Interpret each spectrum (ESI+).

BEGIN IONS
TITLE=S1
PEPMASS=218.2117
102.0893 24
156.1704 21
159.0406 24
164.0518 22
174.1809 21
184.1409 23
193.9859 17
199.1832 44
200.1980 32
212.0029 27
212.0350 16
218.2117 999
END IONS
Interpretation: Ion formula C12H28NO2+; adduct and structure open. A better scan would help confirm this. Observed at 3.5 min.

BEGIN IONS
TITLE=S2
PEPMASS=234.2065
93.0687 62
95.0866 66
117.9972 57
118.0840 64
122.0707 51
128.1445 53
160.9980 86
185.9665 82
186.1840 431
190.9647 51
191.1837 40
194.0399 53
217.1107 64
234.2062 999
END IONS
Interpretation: Tentative composition C12H28NO3+. Observed at 3.5 min.

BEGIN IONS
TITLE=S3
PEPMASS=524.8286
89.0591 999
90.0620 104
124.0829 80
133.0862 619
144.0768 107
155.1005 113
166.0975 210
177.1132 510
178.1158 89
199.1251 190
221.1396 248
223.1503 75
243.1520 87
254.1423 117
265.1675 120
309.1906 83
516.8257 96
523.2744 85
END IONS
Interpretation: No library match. No confident formula. Low-mass fragments fit 133.0862 C6H13O3+, 89.0591 C4H9O2+. Observed at 3.6 min.

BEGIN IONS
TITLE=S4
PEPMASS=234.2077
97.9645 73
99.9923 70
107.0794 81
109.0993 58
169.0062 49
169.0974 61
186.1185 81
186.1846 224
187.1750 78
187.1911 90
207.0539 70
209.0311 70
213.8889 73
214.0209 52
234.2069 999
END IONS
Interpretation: Ion formula C12H28NO3+; adduct and structure open. A better scan would help confirm this. Observed at 3.6 min.

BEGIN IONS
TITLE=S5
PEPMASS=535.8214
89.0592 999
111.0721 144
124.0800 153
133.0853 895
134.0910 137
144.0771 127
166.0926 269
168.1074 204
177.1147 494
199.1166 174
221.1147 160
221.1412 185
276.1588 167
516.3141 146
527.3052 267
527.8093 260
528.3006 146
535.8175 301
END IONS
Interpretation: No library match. No confident formula. Low-mass fragments fit 89.0592 C4H9O2+. Observed at 3.6 min.

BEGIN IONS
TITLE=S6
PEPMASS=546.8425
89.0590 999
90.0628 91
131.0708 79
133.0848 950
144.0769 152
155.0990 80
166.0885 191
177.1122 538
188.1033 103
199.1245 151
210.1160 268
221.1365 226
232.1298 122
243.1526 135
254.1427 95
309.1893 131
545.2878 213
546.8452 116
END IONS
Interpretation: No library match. No confident formula. Low-mass fragments fit 131.0708 C6H11O3+, 89.0590 C4H9O2+. Observed at 3.6 min.

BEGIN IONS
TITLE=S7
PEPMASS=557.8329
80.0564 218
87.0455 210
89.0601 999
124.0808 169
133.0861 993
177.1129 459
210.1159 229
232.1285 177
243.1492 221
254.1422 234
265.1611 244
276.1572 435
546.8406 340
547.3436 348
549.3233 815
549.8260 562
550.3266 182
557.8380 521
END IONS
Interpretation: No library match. No confident formula. Low-mass fragments fit 133.0861 C6H13O3+, 89.0601 C4H9O2+. Observed at 3.6 min.

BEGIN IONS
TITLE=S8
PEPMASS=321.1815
83.0844 128 C6H11+
108.0807 164 C7H10N+
126.0926 514
127.0945 118
136.0762 268 C8H10NO+ loss of C9H15NO3
150.0908 726 C9H12NO+ loss of C8H13NO3
163.0723 89
168.1007 999 C9H14NO2+ loss of C8H11NO2
178.0867 335 C10H12NO2+ loss of C7H13NO2
179.0907 87
196.0944 236
226.9364 77
261.1590 72 C15H21N2O2+ loss of C2H4O2
273.0762 75
275.1757 326 C16H23N2O2+ loss of CH2O2
293.1853 381 C16H25N2O3+ loss of CO
303.1702 550 C17H23N2O3+ loss of H2O
321.1819 770 precursor
END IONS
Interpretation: C17H25N2O4+; most likely C17H24N2O4 as [M+H]+. No structure assigned. Observed at 3.6 min.

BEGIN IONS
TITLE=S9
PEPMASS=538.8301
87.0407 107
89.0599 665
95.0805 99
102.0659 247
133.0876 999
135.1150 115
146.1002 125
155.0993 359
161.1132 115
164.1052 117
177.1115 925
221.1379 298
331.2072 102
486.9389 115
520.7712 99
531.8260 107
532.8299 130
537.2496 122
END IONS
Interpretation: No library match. No confident formula. Low-mass fragments fit 89.0599 C4H9O2+. Observed at 3.6 min.

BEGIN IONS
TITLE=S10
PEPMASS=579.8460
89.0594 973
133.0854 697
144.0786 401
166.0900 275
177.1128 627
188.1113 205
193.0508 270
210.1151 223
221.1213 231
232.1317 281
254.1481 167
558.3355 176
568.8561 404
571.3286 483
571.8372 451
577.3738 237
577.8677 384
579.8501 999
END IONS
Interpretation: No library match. No confident formula. Low-mass fragments fit 89.0594 C4H9O2+. Observed at 3.6 min.

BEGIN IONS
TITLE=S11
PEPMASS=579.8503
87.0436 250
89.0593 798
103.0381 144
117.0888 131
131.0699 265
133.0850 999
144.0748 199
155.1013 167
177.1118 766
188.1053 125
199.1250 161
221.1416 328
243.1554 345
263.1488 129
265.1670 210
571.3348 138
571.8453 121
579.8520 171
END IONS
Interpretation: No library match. No confident formula. Low-mass fragments fit 103.0381 C4H7O3+, 89.0593 C4H9O2+, 87.0436 C4H7O2+. Observed at 3.7 min.

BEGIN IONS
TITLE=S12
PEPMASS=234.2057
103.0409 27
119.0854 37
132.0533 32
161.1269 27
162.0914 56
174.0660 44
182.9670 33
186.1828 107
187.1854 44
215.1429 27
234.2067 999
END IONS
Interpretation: Ion formula C12H28NO3+; adduct and structure open. A better scan would help confirm this. Observed at 3.7 min.

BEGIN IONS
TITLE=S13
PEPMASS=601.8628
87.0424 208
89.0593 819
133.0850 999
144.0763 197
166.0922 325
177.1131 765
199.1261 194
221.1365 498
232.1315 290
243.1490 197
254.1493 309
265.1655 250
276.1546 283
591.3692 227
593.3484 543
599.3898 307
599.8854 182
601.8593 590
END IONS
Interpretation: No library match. No confident formula. Low-mass fragments fit 144.0763 C5H10N3O2+, 89.0593 C4H9O2+. Observed at 3.7 min.

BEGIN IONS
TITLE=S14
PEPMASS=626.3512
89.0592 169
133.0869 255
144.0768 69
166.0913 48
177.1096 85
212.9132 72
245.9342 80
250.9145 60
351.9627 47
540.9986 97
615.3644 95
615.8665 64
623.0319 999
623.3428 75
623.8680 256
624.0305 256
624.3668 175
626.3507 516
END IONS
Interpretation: Ion formula C30H53NNaO11+; adduct and structure open. Another ion of the same compound would help confirm this. Some main peaks are unassigned, so the spectrum may be mixed. Observed at 3.7 min.

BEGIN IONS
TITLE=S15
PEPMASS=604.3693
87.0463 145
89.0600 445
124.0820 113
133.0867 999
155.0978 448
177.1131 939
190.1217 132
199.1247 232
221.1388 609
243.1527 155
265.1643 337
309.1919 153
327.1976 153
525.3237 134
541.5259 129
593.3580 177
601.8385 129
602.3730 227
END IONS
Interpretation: Tentative composition C30H54NO11+. A better scan would help confirm this. Observed at 3.7 min.

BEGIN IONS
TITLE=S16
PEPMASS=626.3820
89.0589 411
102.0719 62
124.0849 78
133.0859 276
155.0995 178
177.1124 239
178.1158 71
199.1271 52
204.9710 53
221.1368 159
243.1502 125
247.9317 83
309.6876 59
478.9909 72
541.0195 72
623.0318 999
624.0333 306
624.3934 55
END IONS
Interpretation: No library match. No confident formula. Low-mass fragments fit 133.0859 C6H13O3+, 89.0589 C4H9O2+. Observed at 3.7 min.

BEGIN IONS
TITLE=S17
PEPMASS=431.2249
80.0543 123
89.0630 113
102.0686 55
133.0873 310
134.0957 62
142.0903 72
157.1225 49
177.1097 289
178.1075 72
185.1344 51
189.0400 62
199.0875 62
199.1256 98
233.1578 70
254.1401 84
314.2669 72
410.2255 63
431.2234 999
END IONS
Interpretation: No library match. No confident formula. Low-mass fragments fit 157.1225 C9H17O2+, 134.0957 C9H12N+. Observed at 3.8 min.

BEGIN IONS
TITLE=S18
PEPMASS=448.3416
80.0533 74
89.0600 310
102.0697 175
111.0734 46
124.0812 114
133.0847 294
146.0918 79
155.0991 149
168.1063 76
177.1120 149
265.1657 43
428.3167 84
429.3169 43
430.3318 999 C27H44NO3+ loss of H2O
431.3340 275
432.3363 69
446.2071 69
448.3416 481 precursor
END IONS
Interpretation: Ion formula C27H46NO4+; adduct and structure open. A better scan would help confirm this. Observed at 3.8 min.

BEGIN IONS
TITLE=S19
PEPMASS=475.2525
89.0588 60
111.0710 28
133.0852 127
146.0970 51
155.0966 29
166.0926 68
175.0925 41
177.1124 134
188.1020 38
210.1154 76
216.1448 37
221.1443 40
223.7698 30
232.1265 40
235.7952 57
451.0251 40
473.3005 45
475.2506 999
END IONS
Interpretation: Tentative composition C21H40NaO10+. Another ion of the same compound would help confirm this. Observed at 3.8 min.

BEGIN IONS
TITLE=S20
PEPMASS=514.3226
89.0584 350
133.0846 162
168.1022 168 C9H14NO2+
177.1017 160
178.1191 113
215.1284 999 C11H19O4+
216.1313 215
221.1214 115
222.1402 129 C17H18+•
230.1522 117 C15H20NO+
241.1466 124 C16H19NO+•
254.1400 190
301.8437 109
347.2239 95
391.2380 97
479.2820 281 C23H43O10+ loss of H2O + NH3
497.2920 237 C23H45O11+ loss of NH3
514.3215 323 precursor
END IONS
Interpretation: C23H48NO11+; most likely C23H44O11 as [M+NH4]+. No structure assigned. A better scan would help confirm this. Observed at 3.9 min.
Structure candidates for C23H44O11 [M+NH4]+, most likely first: O=C(O)CCCCCCCC(=O)OCCOCCOCCOCCOCCOCCOCCO (in silico) (0.15); something else (0.85)

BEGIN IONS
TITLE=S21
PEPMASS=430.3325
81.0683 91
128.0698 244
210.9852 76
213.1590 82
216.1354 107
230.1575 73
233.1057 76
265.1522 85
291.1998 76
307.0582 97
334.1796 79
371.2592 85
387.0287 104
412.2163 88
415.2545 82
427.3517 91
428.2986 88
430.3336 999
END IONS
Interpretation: Tentative composition C27H44NO3+. Observed at 3.9 min.

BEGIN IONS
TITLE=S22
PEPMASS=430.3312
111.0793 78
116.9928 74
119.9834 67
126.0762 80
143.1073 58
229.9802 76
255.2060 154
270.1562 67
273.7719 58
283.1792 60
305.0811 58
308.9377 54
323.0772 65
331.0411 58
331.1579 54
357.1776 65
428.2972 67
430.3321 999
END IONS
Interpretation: Tentative composition C27H44NO3+. Observed at 3.9 min.

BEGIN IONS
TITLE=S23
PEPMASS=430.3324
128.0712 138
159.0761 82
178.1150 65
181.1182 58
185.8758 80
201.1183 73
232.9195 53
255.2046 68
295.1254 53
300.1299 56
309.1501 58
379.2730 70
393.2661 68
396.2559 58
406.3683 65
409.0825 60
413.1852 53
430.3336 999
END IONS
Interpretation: Tentative composition C27H44NO3+. Observed at 3.9 min.

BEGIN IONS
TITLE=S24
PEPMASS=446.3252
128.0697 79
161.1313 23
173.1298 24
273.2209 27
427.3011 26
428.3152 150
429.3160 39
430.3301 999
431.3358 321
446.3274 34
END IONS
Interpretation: Ion formula C27H44NO4+; adduct and structure open. A better scan would help confirm this. Observed at 3.9 min.

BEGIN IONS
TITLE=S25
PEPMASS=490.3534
125.0960 96 C8H13O+
156.1039 69
161.0959 77 C11H13O+
194.0136 88
206.0123 75
229.1178 80
246.1015 72
263.1710 77
307.1096 72
357.1798 99
435.2177 75
465.2494 83
465.8074 80
472.3394 999 C29H46NO4+ loss of H2O
473.2058 77
473.3403 259
474.3500 139
487.1234 88
END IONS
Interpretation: Tentative composition C29H48NO5+. Observed at 4.0 min.

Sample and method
Sample origin: Homo sapiens
Instrument: maXis impact HD
Method: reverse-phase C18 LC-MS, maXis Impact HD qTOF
Material: stool (fecal swab)
Extract: 90% ethanol-water
Study: American Gut Phase 1 - Metabolomics
